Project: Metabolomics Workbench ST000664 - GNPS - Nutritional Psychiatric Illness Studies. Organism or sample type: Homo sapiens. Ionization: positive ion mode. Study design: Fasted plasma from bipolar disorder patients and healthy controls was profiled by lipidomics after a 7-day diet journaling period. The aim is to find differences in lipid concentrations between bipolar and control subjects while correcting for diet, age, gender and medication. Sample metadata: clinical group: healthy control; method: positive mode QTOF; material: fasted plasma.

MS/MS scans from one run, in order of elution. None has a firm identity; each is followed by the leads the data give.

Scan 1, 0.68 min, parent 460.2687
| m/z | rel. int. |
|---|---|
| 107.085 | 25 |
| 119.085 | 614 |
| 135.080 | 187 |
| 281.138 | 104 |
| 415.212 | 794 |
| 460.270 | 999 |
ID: Losses from the precursor: C2H7N to 415.212. Best ion formula, uncertain: C26H38NO6+. Estimated probability 0.59.

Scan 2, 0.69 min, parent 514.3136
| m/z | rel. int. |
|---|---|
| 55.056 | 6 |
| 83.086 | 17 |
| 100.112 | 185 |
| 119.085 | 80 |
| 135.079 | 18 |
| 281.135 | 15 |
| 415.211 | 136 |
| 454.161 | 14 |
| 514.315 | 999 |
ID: By mass alone: 119.085 C9H11+, 100.112 C6H14N+, 83.086 C6H11+. Formula candidates: C30H44NO6+, score 0.41.

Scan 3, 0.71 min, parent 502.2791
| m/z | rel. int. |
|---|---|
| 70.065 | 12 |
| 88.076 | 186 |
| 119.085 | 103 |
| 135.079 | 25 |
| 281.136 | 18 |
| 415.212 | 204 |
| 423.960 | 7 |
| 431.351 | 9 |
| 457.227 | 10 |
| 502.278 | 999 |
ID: By mass alone: 119.085 C9H11+, 88.076 C4H10NO+, 70.065 C4H8N+.

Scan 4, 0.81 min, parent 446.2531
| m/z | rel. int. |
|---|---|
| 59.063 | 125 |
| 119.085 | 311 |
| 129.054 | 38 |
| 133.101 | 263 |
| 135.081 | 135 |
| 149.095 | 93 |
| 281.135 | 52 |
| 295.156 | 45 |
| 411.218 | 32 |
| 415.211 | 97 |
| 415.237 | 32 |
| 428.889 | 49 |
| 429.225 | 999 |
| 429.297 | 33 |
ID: By mass alone: 135.081 C9H11O+, 133.101 C10H13+, 119.085 C9H11+. Formula candidates: C25H36NO6+, score 0.80. The first would be C25H32O6 as [M+NH4]+.

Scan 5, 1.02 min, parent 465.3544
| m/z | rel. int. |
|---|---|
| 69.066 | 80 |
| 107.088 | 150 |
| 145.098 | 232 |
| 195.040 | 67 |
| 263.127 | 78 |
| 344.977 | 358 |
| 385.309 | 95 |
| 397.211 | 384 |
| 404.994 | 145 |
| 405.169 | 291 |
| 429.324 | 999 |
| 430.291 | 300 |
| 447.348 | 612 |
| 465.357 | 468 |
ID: Composition C28H49O5+; not identified further. This scan alone may not settle the call.

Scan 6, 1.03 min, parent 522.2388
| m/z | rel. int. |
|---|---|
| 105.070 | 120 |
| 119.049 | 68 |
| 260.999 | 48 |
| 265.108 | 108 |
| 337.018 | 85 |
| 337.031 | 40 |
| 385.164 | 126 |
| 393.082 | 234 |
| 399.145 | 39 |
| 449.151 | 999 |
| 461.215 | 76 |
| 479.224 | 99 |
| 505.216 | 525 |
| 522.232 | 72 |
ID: By mass alone: 105.070 C8H9+. Formula candidates: C29H36N3O4S+, score 0.20; C26H34F2N3O6+, score 0.15.

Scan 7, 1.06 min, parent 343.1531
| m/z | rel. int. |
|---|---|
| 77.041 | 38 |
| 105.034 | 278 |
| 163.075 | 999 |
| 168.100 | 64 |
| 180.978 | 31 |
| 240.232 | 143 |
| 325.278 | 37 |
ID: Tentatively Di(propylene glycol) dibenzoate, CC(COCC(C)OC(=O)c1ccccc1)OC(=O)c1ccccc1 (C20H22O5, [M+H]+). This scan alone may not settle the call. Estimated probability 0.57.
Structure candidates for C20H22O5 [M+H]+, most likely first: Di(propylene glycol) dibenzoate, CC(COCC(C)OC(=O)c1ccccc1)OC(=O)c1ccccc1, p=57% | 2-(2-benzoyloxypropoxy)propyl benzoate, CC(COC(=O)c1ccccc1)OCC(C)OC(=O)c1ccccc1, p=10% | 3-(3-benzoyloxypropoxy)propyl benzoate, O=C(OCCCOCCCOC(=O)c1ccccc1)c1ccccc1, p=9% | 2-(1-benzoyloxypropan-2-yloxy)propyl benzoate, CC(COC(=O)c1ccccc1)OC(C)COC(=O)c1ccccc1, p=8% | none of these, p=16%

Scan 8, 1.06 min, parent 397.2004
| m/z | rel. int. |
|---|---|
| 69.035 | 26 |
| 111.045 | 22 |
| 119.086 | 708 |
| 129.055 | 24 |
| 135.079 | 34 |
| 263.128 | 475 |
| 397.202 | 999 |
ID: Composition C24H29O5+; not identified further. Estimated probability 0.94.
Structure candidates for C24H30O6 [M+H-H2O]+, most likely first: Dimethyldibenzylidene sorbitol, Cc1ccc(C2OC3COC(c4ccc(C)c(C)c4)OC3C(C(O)CO)O2)cc1C, p=21% | Cc1ccc(C)c(C2OC3COC(c4cc(C)ccc4C)OC3C(C(O)CO)O2)c1, p=4% | none of these, p=75%

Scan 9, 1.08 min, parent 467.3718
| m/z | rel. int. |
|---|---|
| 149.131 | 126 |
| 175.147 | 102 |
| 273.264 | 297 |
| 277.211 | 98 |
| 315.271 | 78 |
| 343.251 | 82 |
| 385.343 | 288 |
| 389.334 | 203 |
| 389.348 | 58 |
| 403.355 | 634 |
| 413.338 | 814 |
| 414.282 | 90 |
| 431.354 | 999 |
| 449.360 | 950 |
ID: Losses from the precursor: 2 H2O to 431.354, CH2O2 + H2O to 403.355.

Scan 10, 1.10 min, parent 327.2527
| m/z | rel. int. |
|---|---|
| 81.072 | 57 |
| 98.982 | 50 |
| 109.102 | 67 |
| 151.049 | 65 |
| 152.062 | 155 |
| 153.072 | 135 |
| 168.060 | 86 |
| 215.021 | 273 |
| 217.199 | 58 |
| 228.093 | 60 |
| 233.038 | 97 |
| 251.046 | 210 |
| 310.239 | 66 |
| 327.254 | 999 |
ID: Best ion formula, uncertain: C19H35O4+. This spectrum alone may not be enough to confirm it.

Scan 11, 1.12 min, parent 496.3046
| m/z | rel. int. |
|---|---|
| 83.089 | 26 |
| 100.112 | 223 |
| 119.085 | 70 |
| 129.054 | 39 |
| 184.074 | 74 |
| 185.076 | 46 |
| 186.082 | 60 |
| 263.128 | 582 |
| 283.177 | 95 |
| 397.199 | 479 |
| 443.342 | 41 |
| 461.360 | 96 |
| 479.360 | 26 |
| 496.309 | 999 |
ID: By mass alone: 119.085 C9H11+, 100.112 C6H14N+.

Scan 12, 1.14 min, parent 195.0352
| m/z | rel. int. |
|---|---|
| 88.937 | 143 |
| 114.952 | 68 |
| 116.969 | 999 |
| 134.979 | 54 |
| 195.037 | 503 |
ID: Likely inorganic or metal-containing ion. Estimated probability 0.80.

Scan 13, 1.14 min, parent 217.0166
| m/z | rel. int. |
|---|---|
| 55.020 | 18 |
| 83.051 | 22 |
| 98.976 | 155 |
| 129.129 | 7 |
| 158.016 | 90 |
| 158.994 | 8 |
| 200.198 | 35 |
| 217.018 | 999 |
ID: Likely iron adduct ion: FeC10H11NO+. Estimated probability 0.55.

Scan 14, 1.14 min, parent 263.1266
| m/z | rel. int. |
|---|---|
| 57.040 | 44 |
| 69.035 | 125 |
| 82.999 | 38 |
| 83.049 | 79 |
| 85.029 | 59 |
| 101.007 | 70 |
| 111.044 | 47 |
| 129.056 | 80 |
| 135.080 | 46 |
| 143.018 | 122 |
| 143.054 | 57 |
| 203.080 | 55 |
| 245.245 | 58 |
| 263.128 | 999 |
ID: Best ion formula, uncertain: C15H19O4+. This scan alone may not settle the call.

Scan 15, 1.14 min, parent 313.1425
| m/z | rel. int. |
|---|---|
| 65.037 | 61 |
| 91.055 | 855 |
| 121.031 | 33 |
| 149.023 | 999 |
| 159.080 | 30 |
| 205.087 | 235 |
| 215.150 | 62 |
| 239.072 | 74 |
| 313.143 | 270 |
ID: Likely Benzyl butyl phthalate, CCCCOC(=O)c1ccccc1C(=O)OCc1ccccc1 or a close isomer (C19H20O4, [M+H]+). Likely class: Benzene and substituted derivatives. Estimated probability 0.81.
Structure candidates for C19H20O4 [M+H]+, most likely first: Benzyl butyl phthalate, CCCCOC(=O)c1ccccc1C(=O)OCc1ccccc1, p=46% | none of these, p=54%

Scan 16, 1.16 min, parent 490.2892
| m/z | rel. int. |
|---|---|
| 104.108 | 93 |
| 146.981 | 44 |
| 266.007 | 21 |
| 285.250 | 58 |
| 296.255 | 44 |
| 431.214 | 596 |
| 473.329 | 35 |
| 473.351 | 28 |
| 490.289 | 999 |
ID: Composition C22H46NNaO7P+; not identified further. This scan alone may not settle the call.

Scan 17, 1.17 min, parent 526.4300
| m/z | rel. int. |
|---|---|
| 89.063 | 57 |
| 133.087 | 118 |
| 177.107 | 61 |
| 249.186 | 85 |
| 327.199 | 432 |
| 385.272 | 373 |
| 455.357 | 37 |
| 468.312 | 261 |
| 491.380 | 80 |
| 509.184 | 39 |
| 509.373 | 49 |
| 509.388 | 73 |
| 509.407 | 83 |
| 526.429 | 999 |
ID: Losses from the precursor: NH3 to 509.407. Composition C27H60NO8+; not identified further. This scan alone may not settle the call.

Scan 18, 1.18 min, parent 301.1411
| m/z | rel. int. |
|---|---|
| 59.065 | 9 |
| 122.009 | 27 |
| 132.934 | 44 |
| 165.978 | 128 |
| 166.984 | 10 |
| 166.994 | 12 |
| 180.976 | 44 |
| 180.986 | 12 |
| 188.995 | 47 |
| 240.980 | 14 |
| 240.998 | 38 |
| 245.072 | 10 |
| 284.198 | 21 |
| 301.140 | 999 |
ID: Best ion formula, uncertain: C16H22NaO4+.

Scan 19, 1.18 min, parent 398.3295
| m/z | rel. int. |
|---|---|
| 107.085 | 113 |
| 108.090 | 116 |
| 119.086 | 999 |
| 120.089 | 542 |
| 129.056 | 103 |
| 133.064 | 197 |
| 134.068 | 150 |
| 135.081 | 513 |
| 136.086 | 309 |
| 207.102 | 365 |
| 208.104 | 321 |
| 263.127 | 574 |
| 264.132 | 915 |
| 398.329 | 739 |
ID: By mass alone: 119.086 C9H11+.

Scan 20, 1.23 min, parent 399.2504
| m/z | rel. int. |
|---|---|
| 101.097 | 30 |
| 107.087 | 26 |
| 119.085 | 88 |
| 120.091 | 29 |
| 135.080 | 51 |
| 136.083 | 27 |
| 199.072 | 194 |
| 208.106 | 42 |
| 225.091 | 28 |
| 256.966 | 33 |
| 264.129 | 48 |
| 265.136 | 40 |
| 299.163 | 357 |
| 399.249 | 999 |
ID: Tentatively Tri(butoxyethyl)phosphate, CCCCOCCOP(=O)(OCCOCCCC)OCCOCCCC (C18H39O7P, [M+H]+). Likely class: Organic phosphoric acids and derivatives. Estimated probability 0.56.
Structure candidates for C18H39O7P [M+H]+, most likely first: Tri(butoxyethyl)phosphate, CCCCOCCOP(=O)(OCCOCCCC)OCCOCCCC, p=64% | tris[1-(2-methylpropoxy)ethyl] phosphate, CC(C)COC(C)OP(=O)(OC(C)OCC(C)C)OC(C)OCC(C)C, p=11% | none of these, p=25%

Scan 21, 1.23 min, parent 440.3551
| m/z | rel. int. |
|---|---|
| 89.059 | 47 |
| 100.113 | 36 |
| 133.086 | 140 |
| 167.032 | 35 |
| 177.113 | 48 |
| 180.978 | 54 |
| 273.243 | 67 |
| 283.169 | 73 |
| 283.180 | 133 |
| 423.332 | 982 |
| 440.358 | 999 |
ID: Ion C22H50NO7+, likely [M+NH4]+ of C22H46O7; structure open. This scan alone may not settle the call. Estimated probability 0.79.
Structure candidates for C22H46O7 [M+NH4]+, most likely first: CCCCCCCCCCOCCOCCOCCOCCOCCOCCO, p=44% | CC(C)CCCCCCCOCCOCCOCCOCCOCCOCCO, p=4% | none of these, p=52%

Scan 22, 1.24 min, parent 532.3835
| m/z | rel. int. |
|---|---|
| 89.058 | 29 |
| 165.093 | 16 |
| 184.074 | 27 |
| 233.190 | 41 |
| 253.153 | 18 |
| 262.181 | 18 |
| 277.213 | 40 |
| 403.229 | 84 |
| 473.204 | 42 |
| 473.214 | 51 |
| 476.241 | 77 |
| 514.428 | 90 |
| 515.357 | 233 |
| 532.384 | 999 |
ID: Losses from the precursor: NH3 to 515.357. Composition C28H54NO8+; not identified further. This scan alone may not settle the call.

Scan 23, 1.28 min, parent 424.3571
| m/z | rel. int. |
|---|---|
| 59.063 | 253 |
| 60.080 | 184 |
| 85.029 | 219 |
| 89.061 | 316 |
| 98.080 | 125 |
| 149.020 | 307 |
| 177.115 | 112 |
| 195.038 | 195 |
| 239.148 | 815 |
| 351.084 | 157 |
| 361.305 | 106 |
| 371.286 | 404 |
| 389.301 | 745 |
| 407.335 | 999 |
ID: By mass alone: 89.061 C4H9O2+, 85.029 C4H5O2+, 60.080 C3H10N+.

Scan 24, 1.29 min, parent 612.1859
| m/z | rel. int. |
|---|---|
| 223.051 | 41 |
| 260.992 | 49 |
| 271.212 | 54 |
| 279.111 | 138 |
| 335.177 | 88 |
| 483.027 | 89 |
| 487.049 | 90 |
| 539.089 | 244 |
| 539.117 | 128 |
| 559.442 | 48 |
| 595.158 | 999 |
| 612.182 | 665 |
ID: Unassigned.

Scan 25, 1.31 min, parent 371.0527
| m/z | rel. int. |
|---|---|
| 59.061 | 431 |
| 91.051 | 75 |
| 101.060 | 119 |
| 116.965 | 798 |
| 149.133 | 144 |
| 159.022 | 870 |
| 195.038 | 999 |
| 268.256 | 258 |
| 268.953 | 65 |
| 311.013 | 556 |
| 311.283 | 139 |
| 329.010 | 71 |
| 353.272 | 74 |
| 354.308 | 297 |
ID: Likely metal adduct ion. This scan alone may not settle the call. Estimated probability 0.74.

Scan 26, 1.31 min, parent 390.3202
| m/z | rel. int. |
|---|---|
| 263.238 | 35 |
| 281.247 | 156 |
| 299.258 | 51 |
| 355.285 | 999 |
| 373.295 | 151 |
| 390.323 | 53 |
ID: Losses from the precursor: NH3 to 373.295, H2O + NH3 to 355.285. Ion C21H44NO5+, likely [M+NH4]+ of C21H40O5; structure open. Likely class: Glycerolipids. Estimated probability 0.99.

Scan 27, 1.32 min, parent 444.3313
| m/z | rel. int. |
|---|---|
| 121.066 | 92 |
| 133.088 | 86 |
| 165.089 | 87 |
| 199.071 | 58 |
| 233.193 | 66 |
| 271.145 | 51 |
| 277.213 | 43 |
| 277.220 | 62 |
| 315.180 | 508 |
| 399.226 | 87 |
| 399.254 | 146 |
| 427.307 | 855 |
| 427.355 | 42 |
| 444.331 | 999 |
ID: Losses from the precursor: NH3 to 427.307. Tentatively CC(C)(C)CC(C)(C)c1ccc(OCCOCCOCCOCCOCCO)cc1 (C24H42O6, [M+NH4]+). This scan alone may not settle the call. Estimated probability 0.70.
Structure candidates for C24H42O6 [M+NH4]+, most likely first: CC(C)(C)CC(C)(C)c1ccc(OCCOCCOCCOCCOCCO)cc1, p=70% | CCCCCC(C)(C)c1ccc(OCCOCCOCCOCCOCCO)cc1, p=3% | none of these, p=27%

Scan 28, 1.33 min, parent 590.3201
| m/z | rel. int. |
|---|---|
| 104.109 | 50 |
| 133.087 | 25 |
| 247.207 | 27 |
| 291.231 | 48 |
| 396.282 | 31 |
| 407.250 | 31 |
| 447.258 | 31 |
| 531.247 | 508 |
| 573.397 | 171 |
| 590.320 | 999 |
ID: Losses from the precursor: C3H9N to 531.247. A weak lead: LPC 22:6, C30H50NO7P, [M+Na]+. Estimated probability 0.61.

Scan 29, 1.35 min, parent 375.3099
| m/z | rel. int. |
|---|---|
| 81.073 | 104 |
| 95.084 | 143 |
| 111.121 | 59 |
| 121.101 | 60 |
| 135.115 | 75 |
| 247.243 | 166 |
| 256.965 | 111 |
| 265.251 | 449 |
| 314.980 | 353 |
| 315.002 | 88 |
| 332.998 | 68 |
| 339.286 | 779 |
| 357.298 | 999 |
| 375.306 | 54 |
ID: Composition C21H43O5+; not identified further. Another ion of the same compound would help confirm this.
